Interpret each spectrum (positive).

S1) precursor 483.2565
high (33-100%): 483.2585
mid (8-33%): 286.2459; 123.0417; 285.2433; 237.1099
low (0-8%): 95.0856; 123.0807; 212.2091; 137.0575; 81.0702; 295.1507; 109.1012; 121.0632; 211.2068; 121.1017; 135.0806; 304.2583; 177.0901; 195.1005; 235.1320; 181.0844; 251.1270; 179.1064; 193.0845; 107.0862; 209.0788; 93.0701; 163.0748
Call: Ion C23H40NaO9+, likely [M+Na]+ of C23H40O9; structure open. Eluted at 10.1 min.
Peak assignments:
- m/z 483.2585 precursor
- m/z 285.2433 C17H33O3+
- m/z 251.1270 C14H19O4+
- m/z 237.1099 C11H18NaO4+
- m/z 235.1320 C14H19O3+
- m/z 209.0788 C9H14NaO4+
- m/z 193.0845 C9H14NaO3+
- m/z 181.0844 C8H14NaO3+
- m/z 179.1064 C11H15O2+
- m/z 177.0901 C11H13O2+
- m/z 163.0748 C10H11O2+
- m/z 137.0575 C6H10NaO2+
- m/z 135.0806 C9H11O+
- m/z 123.0417 C5H8NaO2+
- m/z 121.1017 C9H13+
- m/z 121.0632 C6H10NaO+
- m/z 109.1012 C8H13+
- m/z 107.0862 C8H11+
- m/z 95.0856 C7H11+
- m/z 93.0701 C7H9+
- m/z 81.0702 C6H9+

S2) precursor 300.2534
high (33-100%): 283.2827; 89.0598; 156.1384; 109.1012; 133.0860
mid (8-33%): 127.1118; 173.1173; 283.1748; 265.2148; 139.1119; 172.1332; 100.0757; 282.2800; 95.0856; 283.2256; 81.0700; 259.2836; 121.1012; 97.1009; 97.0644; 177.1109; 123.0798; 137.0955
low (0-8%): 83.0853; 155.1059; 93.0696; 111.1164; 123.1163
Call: The ion is C17H34NO3+. Eluted at 10.1 min.
Peak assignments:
- m/z 173.1173 C9H17O3+
- m/z 172.1332 C9H18NO2+
- m/z 156.1384 C9H18NO+
- m/z 155.1059 C9H15O2+
- m/z 139.1119 C9H15O+
- m/z 137.0955 C9H13O+
- m/z 127.1118 C8H15O+
- m/z 123.1163 C9H15+
- m/z 121.1012 C9H13+
- m/z 111.1164 C8H15+
- m/z 109.1012 C8H13+
- m/z 97.1009 C7H13+
- m/z 97.0644 C6H9O+
- m/z 95.0856 C7H11+
- m/z 93.0696 C7H9+
- m/z 83.0853 C6H11+
- m/z 81.0700 C6H9+

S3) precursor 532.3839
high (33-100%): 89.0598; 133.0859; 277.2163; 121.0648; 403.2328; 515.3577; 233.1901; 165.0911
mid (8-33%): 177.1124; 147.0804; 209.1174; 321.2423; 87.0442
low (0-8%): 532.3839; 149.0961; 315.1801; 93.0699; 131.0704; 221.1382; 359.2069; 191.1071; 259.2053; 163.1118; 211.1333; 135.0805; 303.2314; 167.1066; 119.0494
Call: [M+NH4]+ of C28H50O8, probably CC(C)(C)CC(C)(C)c1ccc(OCCOCCOCCOCCOCCOCCOCCO)cc1. Likely class: Benzene and substituted derivatives. Eluted at 10.4 min.
Peak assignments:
- m/z 532.3839 precursor
- m/z 515.3577 C28H51O8+
- m/z 403.2328 C20H35O8+ from *c1ccc(OCCOCCOCCOCCOCCOCCOCCO)cc1
- m/z 315.1801 C16H27O6+
- m/z 277.2163 C18H29O2+ from *CCOCCOc1ccc(C(C)(C)CC(C)(C)C)cc1
- m/z 233.1901 C16H25O+ from *CCOc1ccc(C(C)(C)CC(C)(C)C)cc1
- m/z 209.1174 C12H17O3+
- m/z 165.0911 C10H13O2+
- m/z 149.0961 C10H13O+
- m/z 147.0804 C10H11O+
- m/z 121.0648 C8H9O+
- m/z 93.0699 C7H9+
- m/z 87.0442 C4H7O2+
Chance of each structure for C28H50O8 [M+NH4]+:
- CC(C)(C)CC(C)(C)c1ccc(OCCOCCOCCOCCOCCOCCOCCO)cc1 0.75
- something else 0.25

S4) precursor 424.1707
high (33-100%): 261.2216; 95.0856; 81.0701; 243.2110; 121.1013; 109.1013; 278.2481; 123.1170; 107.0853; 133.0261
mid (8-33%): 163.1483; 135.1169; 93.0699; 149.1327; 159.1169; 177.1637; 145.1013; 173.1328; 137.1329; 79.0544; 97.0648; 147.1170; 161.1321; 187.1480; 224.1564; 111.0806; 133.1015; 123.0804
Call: Low-mass fragments fit 173.1328 C13H17+, 163.1483 C12H19+, 161.1321 C12H17+, 159.1169 C12H15+, 149.1327 C11H17+, 147.1170 C11H15+, 145.1013 C11H13+, 137.1329 C10H17+, 135.1169 C10H15+, 133.1015 C10H13+, 123.1170 C9H15+, 121.1013 C9H13+, 111.0806 C7H11O+, 109.1013 C8H13+, 107.0853 C8H11+, 97.0648 C6H9O+, 95.0856 C7H11+, 93.0699 C7H9+, 81.0701 C6H9+, 79.0544 C6H7+. Formula candidates: C15H32NNaO9P+ 0.13; C21H31NO4PS+ 0.09. Eluted at 10.3 min.

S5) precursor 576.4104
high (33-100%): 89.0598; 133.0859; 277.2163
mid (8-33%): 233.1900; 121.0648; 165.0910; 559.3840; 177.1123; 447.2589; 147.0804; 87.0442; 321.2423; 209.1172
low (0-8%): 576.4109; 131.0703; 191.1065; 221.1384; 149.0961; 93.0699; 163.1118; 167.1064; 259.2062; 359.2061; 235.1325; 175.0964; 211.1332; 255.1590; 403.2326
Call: Tentatively Anapoe-X-114, CC(C)(C)CC(C)(C)c1ccc(OCCOCCOCCOCCOCCOCCOCCOCCO)cc1 (C30H54O9, [M+NH4]+). Eluted at 10.4 min.
Peak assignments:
- m/z 576.4109 precursor
- m/z 559.3840 C30H55O9+
- m/z 447.2589 C22H39O9+
- m/z 277.2163 C18H29O2+
- m/z 233.1900 C16H25O+
- m/z 221.1384 C10H21O5+
- m/z 209.1172 C12H17O3+
- m/z 191.1065 C12H15O2+
- m/z 177.1123 C8H17O4+
- m/z 165.0910 C10H13O2+
- m/z 149.0961 C10H13O+
- m/z 147.0804 C10H11O+
- m/z 133.0859 C6H13O3+
- m/z 131.0703 C6H11O3+
- m/z 121.0648 C8H9O+
- m/z 89.0598 C4H9O2+
- m/z 87.0442 C4H7O2+
Chance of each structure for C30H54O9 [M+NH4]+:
- Anapoe-X-114, CC(C)(C)CC(C)(C)c1ccc(OCCOCCOCCOCCOCCOCCOCCOCCO)cc1 0.53
- CCCCCCCCc1ccc(OCCOCCOCCOCCOCCOCCOCCOCCO)cc1 0.11
- something else 0.36

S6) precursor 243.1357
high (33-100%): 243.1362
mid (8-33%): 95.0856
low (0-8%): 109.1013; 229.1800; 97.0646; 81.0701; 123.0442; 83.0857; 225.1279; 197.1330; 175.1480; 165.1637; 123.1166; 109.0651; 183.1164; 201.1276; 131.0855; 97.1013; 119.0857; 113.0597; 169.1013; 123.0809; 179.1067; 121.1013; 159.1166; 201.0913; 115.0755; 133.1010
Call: Tentatively 2,6-Di-tert-butyl-1,4-benzoquinone, CC(C)(C)C1=CC(=O)C=C(C(C)(C)C)C1=O (C14H20O2, [M+Na]+). Another ion of the same compound would help confirm this. Eluted at 10.2 min.
Peak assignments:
- m/z 243.1362 precursor
- m/z 201.1276 C14H17O+
- m/z 183.1164 C14H15+
- m/z 179.1067 C11H15O2+
- m/z 175.1480 C13H19+
- m/z 169.1013 C13H13+
- m/z 159.1166 C12H15+
- m/z 133.1010 C10H13+
- m/z 131.0855 C10H11+
- m/z 123.1166 C9H15+
- m/z 123.0442 C7H7O2+
- m/z 121.1013 C9H13+
- m/z 119.0857 C9H11+
- m/z 115.0755 C6H11O2+
- m/z 113.0597 C6H9O2+
- m/z 109.1013 C8H13+
- m/z 109.0651 C7H9O+
- m/z 97.1013 C7H13+
- m/z 97.0646 C6H9O+
- m/z 95.0856 C7H11+
- m/z 83.0857 C6H11+
- m/z 81.0701 C6H9+

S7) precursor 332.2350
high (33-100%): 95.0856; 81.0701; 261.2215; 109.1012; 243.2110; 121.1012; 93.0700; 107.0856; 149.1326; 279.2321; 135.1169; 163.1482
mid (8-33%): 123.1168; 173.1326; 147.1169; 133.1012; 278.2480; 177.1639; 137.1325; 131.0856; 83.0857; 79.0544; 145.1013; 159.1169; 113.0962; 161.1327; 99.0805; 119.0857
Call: Low-mass fragments fit 173.1326 C13H17+, 163.1482 C12H19+, 161.1327 C12H17+, 159.1169 C12H15+, 149.1326 C11H17+, 147.1169 C11H15+, 145.1013 C11H13+, 137.1325 C10H17+, 135.1169 C10H15+, 133.1012 C10H13+, 131.0856 C10H11+, 123.1168 C9H15+, 121.1012 C9H13+, 119.0857 C9H11+, 113.0962 C7H13O+, 109.1012 C8H13+, 107.0856 C8H11+, 99.0805 C6H11O+, 95.0856 C7H11+, 93.0700 C7H9+, 83.0857 C6H11+, 81.0701 C6H9+, 79.0544 C6H7+. Eluted at 10.1 min.

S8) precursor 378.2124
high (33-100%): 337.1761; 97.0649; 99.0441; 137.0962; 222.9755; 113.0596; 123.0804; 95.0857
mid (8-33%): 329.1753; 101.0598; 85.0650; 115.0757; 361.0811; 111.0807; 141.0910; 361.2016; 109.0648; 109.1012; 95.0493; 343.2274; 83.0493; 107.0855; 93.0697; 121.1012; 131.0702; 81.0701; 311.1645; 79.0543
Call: The ion is C17H32NO8+. Eluted at 10.1 min.
Peak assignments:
- m/z 141.0910 C8H13O2+
- m/z 137.0962 C9H13O+
- m/z 131.0702 C6H11O3+
- m/z 121.1012 C9H13+
- m/z 115.0757 C6H11O2+
- m/z 113.0596 C6H9O2+
- m/z 111.0807 C7H11O+
- m/z 109.1012 C8H13+
- m/z 109.0648 C7H9O+
- m/z 107.0855 C8H11+
- m/z 101.0598 C5H9O2+
- m/z 99.0441 C5H7O2+
- m/z 97.0649 C6H9O+
- m/z 95.0857 C7H11+
- m/z 95.0493 C6H7O+
- m/z 93.0697 C7H9+
- m/z 85.0650 C5H9O+
- m/z 83.0493 C5H7O+
- m/z 81.0701 C6H9+
- m/z 79.0543 C6H7+
Chance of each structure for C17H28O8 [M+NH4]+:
- C(OCC(COCC1CO1)(COCC1CO1)COCC1CO1)C1CO1 0.25
- something else 0.75

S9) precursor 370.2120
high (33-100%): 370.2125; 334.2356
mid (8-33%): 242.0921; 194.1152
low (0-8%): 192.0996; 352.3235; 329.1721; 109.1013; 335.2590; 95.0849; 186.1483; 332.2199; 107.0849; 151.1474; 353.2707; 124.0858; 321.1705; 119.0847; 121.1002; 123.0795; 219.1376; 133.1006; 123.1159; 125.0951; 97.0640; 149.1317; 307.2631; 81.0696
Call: Tentative composition C18H34ClNNaO3+. Eluted at 10.1 min.
Peak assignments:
- m/z 370.2125 precursor
- m/z 334.2356 C18H33NNaO3+
- m/z 242.0921 C10H18ClNNaO2+
- m/z 194.1152 C9H17NNaO2+
- m/z 192.0996 C9H15NNaO2+

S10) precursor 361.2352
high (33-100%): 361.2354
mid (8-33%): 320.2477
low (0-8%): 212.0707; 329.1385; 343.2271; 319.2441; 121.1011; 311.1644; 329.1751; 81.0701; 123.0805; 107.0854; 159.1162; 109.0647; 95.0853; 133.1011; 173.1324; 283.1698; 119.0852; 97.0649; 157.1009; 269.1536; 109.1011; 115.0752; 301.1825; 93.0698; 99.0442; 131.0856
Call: Tentative composition C20H34NaO4+. This scan alone may not settle the call. Eluted at 10.2 min.
Peak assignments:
- m/z 361.2354 precursor
- m/z 173.1324 C13H17+
- m/z 159.1162 C12H15+
- m/z 157.1009 C12H13+
- m/z 133.1011 C10H13+
- m/z 131.0856 C10H11+
- m/z 121.1011 C9H13+
- m/z 119.0852 C9H11+
- m/z 115.0752 C6H11O2+
- m/z 109.1011 C8H13+
- m/z 109.0647 C7H9O+
- m/z 107.0854 C8H11+
- m/z 99.0442 C5H7O2+
- m/z 97.0649 C6H9O+
- m/z 95.0853 C7H11+
- m/z 93.0698 C7H9+
- m/z 81.0701 C6H9+

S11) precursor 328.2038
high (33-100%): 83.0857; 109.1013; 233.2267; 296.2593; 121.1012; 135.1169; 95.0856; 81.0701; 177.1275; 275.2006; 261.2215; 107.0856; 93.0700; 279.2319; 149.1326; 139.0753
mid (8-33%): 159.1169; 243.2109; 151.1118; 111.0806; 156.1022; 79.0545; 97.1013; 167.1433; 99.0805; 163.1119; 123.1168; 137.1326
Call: Low-mass fragments fit 167.1433 C11H19O+, 163.1119 C11H15O+, 159.1169 C12H15+, 156.1022 C8H14NO2+, 151.1118 C10H15O+, 149.1326 C11H17+, 137.1326 C10H17+, 135.1169 C10H15+, 123.1168 C9H15+, 121.1012 C9H13+, 111.0806 C7H11O+, 109.1013 C8H13+, 107.0856 C8H11+, 99.0805 C6H11O+, 97.1013 C7H13+, 95.0856 C7H11+, 93.0700 C7H9+, 83.0857 C6H11+, 81.0701 C6H9+, 79.0545 C6H7+. Eluted at 10.3 min.

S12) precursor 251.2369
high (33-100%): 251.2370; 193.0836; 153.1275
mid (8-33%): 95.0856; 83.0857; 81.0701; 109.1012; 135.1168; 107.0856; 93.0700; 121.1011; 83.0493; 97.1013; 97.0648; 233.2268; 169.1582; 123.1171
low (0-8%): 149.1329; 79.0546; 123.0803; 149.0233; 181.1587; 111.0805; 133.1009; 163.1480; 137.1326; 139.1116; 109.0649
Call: The ion is C17H31O+. Eluted at 10.3 min.
Peak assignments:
- m/z 251.2370 precursor
- m/z 233.2268 C17H29+
- m/z 181.1587 C12H21O+
- m/z 169.1582 C11H21O+
- m/z 153.1275 C10H17O+
- m/z 149.1329 C11H17+
- m/z 135.1168 C10H15+
- m/z 123.1171 C9H15+
- m/z 121.1011 C9H13+
- m/z 111.0805 C7H11O+
- m/z 109.1012 C8H13+
- m/z 107.0856 C8H11+
- m/z 97.1013 C7H13+
- m/z 97.0648 C6H9O+
- m/z 95.0856 C7H11+
- m/z 93.0700 C7H9+
- m/z 83.0857 C6H11+
- m/z 83.0493 C5H7O+
- m/z 81.0701 C6H9+
- m/z 79.0546 C6H7+

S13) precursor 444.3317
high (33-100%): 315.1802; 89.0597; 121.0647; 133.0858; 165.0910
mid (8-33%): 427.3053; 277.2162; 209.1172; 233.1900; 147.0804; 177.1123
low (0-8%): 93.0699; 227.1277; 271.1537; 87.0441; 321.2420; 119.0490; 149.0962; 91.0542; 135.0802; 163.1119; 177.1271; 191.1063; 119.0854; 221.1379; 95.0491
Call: [M+NH4]+ of C24H42O6, probably CC(C)(C)CC(C)(C)c1ccc(OCCOCCOCCOCCOCCO)cc1. Likely class: Benzene and substituted derivatives. Eluted at 10.4 min.
Peak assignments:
- m/z 427.3053 C24H43O6+
- m/z 315.1802 C16H27O6+ from *c1ccc(OCCOCCOCCOCCOCCO)cc1
- m/z 233.1900 C16H25O+ from *CCOc1ccc(C(C)(C)CC(C)(C)C)cc1
- m/z 227.1277 C12H19O4+
- m/z 209.1172 C12H17O3+
- m/z 165.0910 C10H13O2+
- m/z 147.0804 C10H11O+
- m/z 121.0647 C8H9O+
- m/z 93.0699 C7H9+
Chance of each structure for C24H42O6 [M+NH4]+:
- CC(C)(C)CC(C)(C)c1ccc(OCCOCCOCCOCCOCCO)cc1 0.77
- something else 0.23

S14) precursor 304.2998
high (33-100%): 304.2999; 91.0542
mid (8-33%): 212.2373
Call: [M]+ of C21H38N: Benzododecinium, CCCCCCCCCCCC[N+](C)(C)Cc1ccccc1, or an isomer much like it. Likely class: Benzene and substituted derivatives. Eluted at 10.1 min.
Peak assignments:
- m/z 304.2999 precursor
- m/z 212.2373 C14H30N+
- m/z 91.0542 C7H7+
Chance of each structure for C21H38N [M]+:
- Benzododecinium, CCCCCCCCCCCC[N+](C)(C)Cc1ccccc1 0.97
- something else 0.03

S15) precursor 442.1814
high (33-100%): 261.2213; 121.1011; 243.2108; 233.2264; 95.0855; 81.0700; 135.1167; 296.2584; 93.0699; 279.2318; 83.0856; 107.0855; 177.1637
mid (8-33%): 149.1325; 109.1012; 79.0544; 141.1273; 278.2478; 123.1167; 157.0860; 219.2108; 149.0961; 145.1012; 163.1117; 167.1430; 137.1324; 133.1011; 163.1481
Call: Low-mass fragments fit 167.1430 C11H19O+, 163.1481 C12H19+, 163.1117 C11H15O+, 157.0860 C8H13O3+, 149.1325 C11H17+, 149.0961 C10H13O+, 145.1012 C11H13+, 141.1273 C9H17O+, 137.1324 C10H17+, 135.1167 C10H15+, 133.1011 C10H13+, 123.1167 C9H15+, 121.1011 C9H13+, 109.1012 C8H13+, 107.0855 C8H11+, 95.0855 C7H11+, 93.0699 C7H9+, 83.0856 C6H11+, 81.0700 C6H9+, 79.0544 C6H7+. Formula candidates: C21H33NO5PS+ 0.10. Eluted at 10.1 min.

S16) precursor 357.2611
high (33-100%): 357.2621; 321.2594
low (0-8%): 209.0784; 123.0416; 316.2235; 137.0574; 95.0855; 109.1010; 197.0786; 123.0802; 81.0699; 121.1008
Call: The ion is C18H38NaO5+. Another ion of the same compound would help confirm this. Eluted at 10.4 min.

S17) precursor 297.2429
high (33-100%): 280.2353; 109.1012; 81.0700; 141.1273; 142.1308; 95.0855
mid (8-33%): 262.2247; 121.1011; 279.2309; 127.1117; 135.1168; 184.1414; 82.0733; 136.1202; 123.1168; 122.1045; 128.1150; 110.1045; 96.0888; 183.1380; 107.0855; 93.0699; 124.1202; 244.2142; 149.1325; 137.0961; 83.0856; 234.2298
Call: Ion C18H33O3+, likely [M+H]+ of C18H32O3; structure open. Eluted at 10.3 min.

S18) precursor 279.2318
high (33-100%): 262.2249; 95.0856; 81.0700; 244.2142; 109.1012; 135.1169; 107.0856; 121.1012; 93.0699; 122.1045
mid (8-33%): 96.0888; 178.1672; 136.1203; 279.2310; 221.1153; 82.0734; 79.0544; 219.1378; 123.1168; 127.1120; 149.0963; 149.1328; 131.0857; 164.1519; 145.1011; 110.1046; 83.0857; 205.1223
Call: The ion is C18H31O2+. Eluted at 10.0 min.
Peak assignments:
- m/z 279.2310 precursor
- m/z 149.1328 C11H17+
- m/z 149.0963 C10H13O+
- m/z 145.1011 C11H13+
- m/z 135.1169 C10H15+
- m/z 131.0857 C10H11+
- m/z 127.1120 C8H15O+
- m/z 123.1168 C9H15+
- m/z 121.1012 C9H13+
- m/z 109.1012 C8H13+
- m/z 107.0856 C8H11+
- m/z 95.0856 C7H11+
- m/z 93.0699 C7H9+
- m/z 83.0857 C6H11+
- m/z 81.0700 C6H9+
- m/z 79.0544 C6H7+

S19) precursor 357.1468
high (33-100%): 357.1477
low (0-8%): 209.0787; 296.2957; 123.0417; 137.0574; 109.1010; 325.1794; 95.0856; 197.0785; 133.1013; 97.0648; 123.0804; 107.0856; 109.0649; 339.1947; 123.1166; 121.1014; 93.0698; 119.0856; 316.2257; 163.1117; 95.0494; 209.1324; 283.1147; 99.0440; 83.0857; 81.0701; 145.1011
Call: Low-mass fragments fit 163.1117 C11H15O+, 145.1011 C11H13+, 133.1013 C10H13+, 123.1166 C9H15+, 121.1014 C9H13+, 119.0856 C9H11+, 109.1010 C8H13+, 109.0649 C7H9O+, 107.0856 C8H11+, 99.0440 C5H7O2+, 97.0648 C6H9O+, 95.0856 C7H11+, 95.0494 C6H7O+, 93.0698 C7H9+, 83.0857 C6H11+, 81.0701 C6H9+. Eluted at 10.3 min.

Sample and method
Source given for the study: environmental samples
Acquired on: Q Exactive
Extract: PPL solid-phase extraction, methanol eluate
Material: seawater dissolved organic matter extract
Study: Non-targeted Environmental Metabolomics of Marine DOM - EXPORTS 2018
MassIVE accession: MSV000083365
